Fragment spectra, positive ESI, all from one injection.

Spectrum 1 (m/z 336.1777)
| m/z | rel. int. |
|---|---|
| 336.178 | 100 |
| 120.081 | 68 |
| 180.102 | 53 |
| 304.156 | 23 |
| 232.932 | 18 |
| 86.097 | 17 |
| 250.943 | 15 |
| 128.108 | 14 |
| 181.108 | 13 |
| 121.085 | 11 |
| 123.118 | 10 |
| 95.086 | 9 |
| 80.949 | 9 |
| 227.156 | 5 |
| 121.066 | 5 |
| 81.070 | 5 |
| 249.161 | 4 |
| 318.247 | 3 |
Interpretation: Fragments with one fitting formula: 121.066 C8H9O+, 120.081 C8H10N+, 95.086 C7H11+, 86.097 C5H12N+, 81.070 C6H9+. Commonly read as 120.081 (phenylalanine immonium), 86.097 (leucine or isoleucine immonium), though other structures fit. No confident formula. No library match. Retention time: 3.7 min.

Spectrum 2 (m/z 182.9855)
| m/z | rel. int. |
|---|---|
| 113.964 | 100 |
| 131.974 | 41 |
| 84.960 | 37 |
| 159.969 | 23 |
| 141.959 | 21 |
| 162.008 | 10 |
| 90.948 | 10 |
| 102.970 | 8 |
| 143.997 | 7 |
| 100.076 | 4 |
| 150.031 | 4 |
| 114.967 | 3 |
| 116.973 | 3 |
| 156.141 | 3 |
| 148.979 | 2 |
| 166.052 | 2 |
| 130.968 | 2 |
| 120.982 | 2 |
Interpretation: Likely inorganic or metal-containing ion. Retention time: 3.7 min.

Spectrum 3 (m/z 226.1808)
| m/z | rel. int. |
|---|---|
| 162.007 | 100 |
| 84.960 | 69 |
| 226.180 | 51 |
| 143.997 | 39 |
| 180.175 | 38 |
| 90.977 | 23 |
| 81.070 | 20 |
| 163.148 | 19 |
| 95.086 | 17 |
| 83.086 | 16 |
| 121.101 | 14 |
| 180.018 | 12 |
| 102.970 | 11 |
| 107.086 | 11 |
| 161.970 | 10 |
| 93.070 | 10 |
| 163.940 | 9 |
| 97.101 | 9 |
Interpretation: Tentative composition C13H24NO2+. Much of the strong signal is not assigned to this ion. Retention time: 3.7 min.

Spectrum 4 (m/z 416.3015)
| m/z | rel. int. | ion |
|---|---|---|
| 260.186 | 100 | C13H26NO4+ |
| 242.175 | 38 | C13H24NO3+ |
| 333.133 | 28 |  |
| 172.133 | 22 | C9H18NO2+ |
| 210.149 | 20 | C12H20NO2+ |
| 261.189 | 18 |  |
| 228.160 | 15 | C12H22NO3+ |
| 243.179 | 11 |  |
| 195.141 | 9 |  |
| 154.125 | 7 |  |
| 198.188 | 6 |  |
| 227.167 | 6 |  |
| 260.161 | 6 |  |
| 398.294 | 5 |  |
| 81.070 | 4 | C6H9+ |
| 315.124 | 4 |  |
| 199.191 | 3 |  |
| 149.134 | 3 |  |
Interpretation: Tentative composition C22H42NO6+. This spectrum alone may not be enough to confirm it. Retention time: 3.7 min.

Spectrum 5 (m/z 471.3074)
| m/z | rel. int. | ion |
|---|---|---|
| 471.306 | 100 | C24H43N2O7+ precursor |
| 371.218 | 45 | C18H31N2O6+ |
| 202.110 | 34 | C12H14N2O+• |
| 148.061 | 31 | C5H10NO4+ |
| 84.045 | 23 | C4H6NO+ |
| 123.118 | 20 |  |
| 324.222 | 20 |  |
| 196.172 | 15 |  |
| 81.070 | 13 | C6H9+ |
| 130.051 | 10 |  |
| 331.190 | 9 |  |
| 372.224 | 7 |  |
| 109.102 | 7 | C8H13+ |
| 242.176 | 6 | C13H24NO3+ |
| 162.077 | 6 |  |
| 89.060 | 6 |  |
| 133.087 | 5 |  |
| 95.086 | 5 | C7H11+ |
Interpretation: Tentative composition C24H43N2O7+. This scan alone may not settle the call. Retention time: 3.7 min.

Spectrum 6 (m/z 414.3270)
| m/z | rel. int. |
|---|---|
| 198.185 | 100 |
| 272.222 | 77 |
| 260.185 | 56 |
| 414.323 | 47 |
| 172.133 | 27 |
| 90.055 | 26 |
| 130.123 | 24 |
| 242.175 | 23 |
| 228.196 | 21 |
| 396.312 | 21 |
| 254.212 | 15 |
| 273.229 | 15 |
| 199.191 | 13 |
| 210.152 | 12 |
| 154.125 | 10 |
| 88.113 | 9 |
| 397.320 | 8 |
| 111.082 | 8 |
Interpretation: Fragments with one fitting formula: 130.123 C7H16NO+, 111.082 C7H11O+, 90.055 C3H8NO2+, 88.113 C5H14N+. No confident formula. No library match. Retention time: 3.7 min.

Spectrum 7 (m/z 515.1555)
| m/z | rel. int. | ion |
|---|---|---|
| 177.055 | 100 | C10H9O3+ |
| 145.030 | 19 |  |
| 178.061 | 13 |  |
| 89.060 | 4 | C4H9O2+ |
| 303.090 | 4 |  |
| 133.087 | 4 |  |
| 127.041 | 3 |  |
| 447.352 | 3 |  |
| 109.029 | 2 |  |
| 313.333 | 2 |  |
Interpretation: C26H27O11+; most likely C26H26O11 as [M+H]+. No structure assigned. This scan alone may not settle the call. Retention time: 3.7 min.

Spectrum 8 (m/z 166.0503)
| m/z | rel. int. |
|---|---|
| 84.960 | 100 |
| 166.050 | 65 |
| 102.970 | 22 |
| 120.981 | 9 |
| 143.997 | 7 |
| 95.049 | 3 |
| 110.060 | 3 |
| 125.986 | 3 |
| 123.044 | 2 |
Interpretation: Probably not a sample metabolite as such: calcium adduct ion, CaC2H12N3O3+. Retention time: 3.7 min.

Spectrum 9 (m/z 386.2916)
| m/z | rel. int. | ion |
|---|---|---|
| 95.086 | 100 | C7H11+ |
| 386.292 | 83 | C21H40NO5+ precursor |
| 368.281 | 75 | C21H38NO4+ |
| 336.253 | 39 | C20H34NO3+ |
| 232.928 | 24 |  |
| 226.148 | 23 |  |
| 369.291 | 22 |  |
| 354.270 | 20 |  |
| 198.152 | 20 |  |
| 242.179 | 19 |  |
| 244.158 | 17 |  |
| 158.157 | 14 |  |
| 163.040 | 10 |  |
| 208.135 | 9 |  |
| 337.260 | 9 |  |
| 156.140 | 7 |  |
| 228.162 | 7 |  |
| 250.944 | 6 |  |
Interpretation: Tentative composition C21H40NO5+. This spectrum alone may not be enough to confirm it. Retention time: 3.7 min.

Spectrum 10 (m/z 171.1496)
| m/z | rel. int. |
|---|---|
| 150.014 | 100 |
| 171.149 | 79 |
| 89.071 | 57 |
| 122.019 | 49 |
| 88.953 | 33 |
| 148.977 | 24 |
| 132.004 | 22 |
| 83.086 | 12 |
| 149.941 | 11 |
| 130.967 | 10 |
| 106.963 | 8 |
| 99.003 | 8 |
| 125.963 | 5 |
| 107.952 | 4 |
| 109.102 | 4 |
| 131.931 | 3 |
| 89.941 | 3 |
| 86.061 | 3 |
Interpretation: Tentative composition C9H19N2O+. This spectrum alone may not be enough to confirm it. Much of the strong signal is not assigned to this ion. Retention time: 3.7 min.

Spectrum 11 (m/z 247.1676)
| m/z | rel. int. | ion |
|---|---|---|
| 124.087 | 100 | C6H10N3+ |
| 137.096 | 35 |  |
| 173.117 | 30 |  |
| 109.101 | 26 | C8H13+ |
| 119.086 | 14 |  |
| 155.107 | 12 |  |
| 95.086 | 12 | C7H11+ |
| 187.133 | 10 |  |
| 169.122 | 10 |  |
| 201.149 | 8 |  |
| 125.091 | 8 |  |
| 138.099 | 6 |  |
| 93.070 | 4 |  |
| 91.055 | 3 |  |
| 174.123 | 3 |  |
| 110.106 | 3 |  |
| 247.171 | 3 |  |
| 148.089 | 3 |  |
Interpretation: Tentative composition C12H19N6+. This scan alone may not settle the call. Retention time: 3.7 min.

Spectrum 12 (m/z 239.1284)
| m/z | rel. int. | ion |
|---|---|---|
| 105.034 | 100 | C7H5O+ |
| 163.076 | 93 | C10H11O2+ |
| 217.032 | 19 |  |
| 164.081 | 15 |  |
| 181.123 | 14 | C11H17O2+ |
| 122.062 | 12 |  |
| 89.061 | 11 | C4H9O2+ |
| 163.114 | 11 |  |
| 103.076 | 10 | C5H11O2+ |
| 153.129 | 10 |  |
| 178.161 | 10 |  |
| 189.039 | 10 |  |
| 227.132 | 9 |  |
| 210.189 | 9 |  |
| 93.071 | 9 | C7H9+ |
| 111.045 | 9 |  |
| 95.087 | 9 | C7H11+ |
| 161.098 | 9 |  |
Interpretation: C13H19O4+; most likely C13H18O4 as [M+H]+. No structure assigned. Retention time: 3.8 min.
Possible structures for C13H18O4 [M+H]+ (probability): 1-(2-hydroxypropoxy)propan-2-yl benzoate, CC(O)COCC(C)OC(=O)c1ccccc1 11% | not listed 89%

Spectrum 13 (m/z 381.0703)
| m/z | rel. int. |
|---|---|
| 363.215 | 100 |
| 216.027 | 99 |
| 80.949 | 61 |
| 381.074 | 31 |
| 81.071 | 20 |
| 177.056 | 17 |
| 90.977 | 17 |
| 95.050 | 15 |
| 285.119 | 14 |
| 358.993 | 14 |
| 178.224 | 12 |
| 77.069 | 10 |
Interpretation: Fragments with one fitting formula: 95.050 C6H7O+, 81.071 C6H9+. No confident formula. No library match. Retention time: 3.8 min.

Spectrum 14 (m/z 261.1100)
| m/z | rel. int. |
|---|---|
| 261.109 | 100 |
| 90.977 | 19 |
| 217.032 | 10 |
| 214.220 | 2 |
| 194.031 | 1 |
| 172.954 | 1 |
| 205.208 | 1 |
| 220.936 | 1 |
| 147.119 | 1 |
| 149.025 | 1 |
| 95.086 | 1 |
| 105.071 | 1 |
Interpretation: Tentative composition C13H18NaO4+. This scan alone may not settle the call. Retention time: 3.8 min.

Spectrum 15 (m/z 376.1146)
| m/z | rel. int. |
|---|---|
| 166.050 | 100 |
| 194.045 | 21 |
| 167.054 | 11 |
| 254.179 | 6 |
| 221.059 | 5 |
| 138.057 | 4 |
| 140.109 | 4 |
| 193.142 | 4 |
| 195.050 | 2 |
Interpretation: Candidate ion formulas, none certain: C15H20F2N3O4S+ (78% of fragment height). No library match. Retention time: 3.8 min.

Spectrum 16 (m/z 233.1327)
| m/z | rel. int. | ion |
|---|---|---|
| 233.133 | 100 | C18H17+ precursor |
| 91.054 | 42 | C7H7+ |
| 105.070 | 25 | C8H9+ |
| 117.071 | 18 |  |
| 218.110 | 16 | C17H14+• |
| 205.102 | 12 | C16H13+ |
| 191.088 | 12 |  |
| 155.086 | 10 | C12H11+ |
| 92.059 | 4 |  |
| 170.960 | 4 |  |
| 204.096 | 4 |  |
| 124.088 | 4 |  |
| 192.093 | 4 |  |
| 178.081 | 3 |  |
| 129.071 | 3 |  |
| 203.088 | 3 |  |
| 106.074 | 2 |  |
| 141.071 | 2 |  |
Interpretation: Ion formula C18H17+; adduct and structure open. This scan alone may not settle the call. Retention time: 3.8 min.

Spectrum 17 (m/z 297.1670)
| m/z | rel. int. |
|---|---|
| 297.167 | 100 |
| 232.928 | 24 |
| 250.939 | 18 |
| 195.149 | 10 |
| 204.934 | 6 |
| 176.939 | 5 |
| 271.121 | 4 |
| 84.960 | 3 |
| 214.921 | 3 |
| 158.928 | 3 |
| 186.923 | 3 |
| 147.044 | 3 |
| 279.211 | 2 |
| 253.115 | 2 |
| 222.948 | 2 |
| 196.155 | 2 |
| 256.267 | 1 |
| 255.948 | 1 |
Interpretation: Likely inorganic or metal-containing ion. Retention time: 3.8 min.

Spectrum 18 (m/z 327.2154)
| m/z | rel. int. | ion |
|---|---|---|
| 123.080 | 100 | C8H11O+ |
| 105.070 | 67 | C8H9+ |
| 291.195 | 64 | C18H27O3+ |
| 97.101 | 50 | C7H13+ |
| 125.096 | 49 | C8H13O+ |
| 273.185 | 46 | C18H25O2+ |
| 189.112 | 46 | C9H17O4+ |
| 81.070 | 32 | C6H9+ |
| 95.086 | 27 | C7H11+ |
| 93.070 | 26 | C7H9+ |
| 107.086 | 22 | C8H11+ |
| 259.128 | 22 |  |
| 123.117 | 21 | C9H15+ |
| 309.206 | 21 | C18H29O4+ |
| 187.134 | 20 | C10H19O3+ |
| 79.055 | 17 | C6H7+ |
| 91.054 | 17 | C7H7+ |
| 292.203 | 16 | C18H28O3+• |
Interpretation: C18H31O5+; most likely C18H30O5 as [M+H]+. No structure assigned. Retention time: 3.8 min.

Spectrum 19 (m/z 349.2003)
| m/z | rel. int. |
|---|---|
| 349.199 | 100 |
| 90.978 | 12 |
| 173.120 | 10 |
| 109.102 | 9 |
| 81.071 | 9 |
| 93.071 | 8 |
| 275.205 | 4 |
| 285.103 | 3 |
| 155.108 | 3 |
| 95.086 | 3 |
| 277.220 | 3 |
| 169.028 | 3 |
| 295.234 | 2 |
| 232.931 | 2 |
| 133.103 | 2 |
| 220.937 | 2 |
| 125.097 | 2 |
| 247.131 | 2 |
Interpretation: Tentative composition C20H29O5+. This scan alone may not settle the call. Retention time: 3.8 min.

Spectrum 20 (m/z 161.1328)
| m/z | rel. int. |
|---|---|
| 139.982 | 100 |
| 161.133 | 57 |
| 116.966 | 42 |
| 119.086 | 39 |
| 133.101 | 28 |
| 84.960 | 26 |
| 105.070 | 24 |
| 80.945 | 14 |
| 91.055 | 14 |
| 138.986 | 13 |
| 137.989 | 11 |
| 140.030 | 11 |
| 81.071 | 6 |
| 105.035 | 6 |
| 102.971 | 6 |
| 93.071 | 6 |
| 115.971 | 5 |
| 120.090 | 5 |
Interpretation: Ion formula C12H17+; adduct and structure open. Much of the strong signal is not assigned to this ion. Retention time: 3.8 min.

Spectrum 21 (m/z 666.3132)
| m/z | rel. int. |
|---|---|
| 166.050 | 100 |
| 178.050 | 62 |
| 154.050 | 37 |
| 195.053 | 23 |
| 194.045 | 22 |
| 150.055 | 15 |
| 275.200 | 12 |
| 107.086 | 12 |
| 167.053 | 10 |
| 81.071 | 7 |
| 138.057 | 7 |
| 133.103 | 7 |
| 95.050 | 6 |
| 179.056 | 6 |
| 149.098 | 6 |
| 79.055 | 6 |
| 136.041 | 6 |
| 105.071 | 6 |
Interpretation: Fragments with one fitting formula: 107.086 C8H11+, 95.050 C6H7O+, 81.071 C6H9+, 79.055 C6H7+. No confident formula. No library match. Retention time: 3.8 min.

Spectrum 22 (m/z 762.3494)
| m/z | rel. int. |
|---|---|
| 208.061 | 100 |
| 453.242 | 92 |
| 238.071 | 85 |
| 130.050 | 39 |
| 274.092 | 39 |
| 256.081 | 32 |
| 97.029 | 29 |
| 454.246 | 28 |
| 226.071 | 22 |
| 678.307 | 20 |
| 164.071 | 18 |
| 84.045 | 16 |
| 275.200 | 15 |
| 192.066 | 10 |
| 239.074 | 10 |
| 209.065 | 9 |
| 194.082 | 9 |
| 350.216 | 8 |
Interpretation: Fragments with one fitting formula: 130.050 C5H8NO3+, 84.045 C4H6NO+. Commonly read as 84.045 (glutamate or glutamine fragment), though other structures fit. No confident formula. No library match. Retention time: 3.8 min.

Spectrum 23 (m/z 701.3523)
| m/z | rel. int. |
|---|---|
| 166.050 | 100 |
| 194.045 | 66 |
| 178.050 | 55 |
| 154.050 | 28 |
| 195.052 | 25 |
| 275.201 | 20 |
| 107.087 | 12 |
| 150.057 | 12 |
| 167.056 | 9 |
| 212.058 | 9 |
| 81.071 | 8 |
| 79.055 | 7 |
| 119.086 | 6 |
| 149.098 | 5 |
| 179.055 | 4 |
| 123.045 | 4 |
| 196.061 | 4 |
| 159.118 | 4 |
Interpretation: Candidate ion formulas, none certain: C40H47F2N4O5+ (100% of fragment height). Top candidate: [M+H]+ of C40H46F2N4O5. Under C40H47F2N4O5+: main product ions: 159.118 C9H16FO+, 154.050 C7H8NO3+, 150.057 C5H9FNO3+, 149.098 C7H14FO2+, 107.087 C5H12FO+, 81.071 C6H9+. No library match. Retention time: 3.8 min.

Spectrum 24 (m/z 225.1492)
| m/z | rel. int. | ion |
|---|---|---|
| 162.008 | 100 |  |
| 81.034 | 87 | C5H5O+ |
| 193.122 | 77 | C12H17O2+ |
| 84.960 | 65 |  |
| 83.086 | 50 | C6H11+ |
| 95.049 | 42 | C6H7O+ |
| 143.997 | 41 |  |
| 175.112 | 29 | C12H15O+ |
| 157.101 | 23 | C12H13+ |
| 90.977 | 22 |  |
| 119.086 | 21 | C9H11+ |
| 83.049 | 20 | C5H7O+ |
| 91.054 | 20 | C7H7+ |
| 147.117 | 20 | C11H15+ |
| 81.070 | 19 | C6H9+ |
| 111.081 | 17 | C7H11O+ |
| 79.055 | 16 | C6H7+ |
| 194.126 | 15 |  |
Interpretation: C13H21O3+; most likely C13H20O3 as [M+H]+. No structure assigned. Retention time: 3.8 min.
Possible structures for C13H20O3 [M+H]+ (probability): methyl 8-(furan-2-yl)octanoate, COC(=O)CCCCCCCc1ccco1 35% | not listed 65%

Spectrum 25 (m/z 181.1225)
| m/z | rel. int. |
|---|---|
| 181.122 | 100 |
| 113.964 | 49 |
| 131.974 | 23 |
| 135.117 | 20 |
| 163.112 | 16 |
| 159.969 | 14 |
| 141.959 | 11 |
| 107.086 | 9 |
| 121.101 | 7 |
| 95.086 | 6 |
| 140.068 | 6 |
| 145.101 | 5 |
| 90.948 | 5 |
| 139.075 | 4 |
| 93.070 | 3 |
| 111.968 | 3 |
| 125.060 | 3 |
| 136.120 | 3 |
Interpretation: C11H17O2+; most likely C11H16O2 as [M+H]+. No structure assigned. Retention time: 3.8 min.

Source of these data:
Sample origin: Zea mays
Instrument: Q-Exactive
Study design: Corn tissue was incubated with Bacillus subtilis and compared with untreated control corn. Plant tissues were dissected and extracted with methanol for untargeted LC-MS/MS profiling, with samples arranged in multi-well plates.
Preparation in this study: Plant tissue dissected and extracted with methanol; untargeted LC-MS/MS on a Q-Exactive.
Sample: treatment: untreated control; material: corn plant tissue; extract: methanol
Study: Corn-Bacillus Interaction V
Tags: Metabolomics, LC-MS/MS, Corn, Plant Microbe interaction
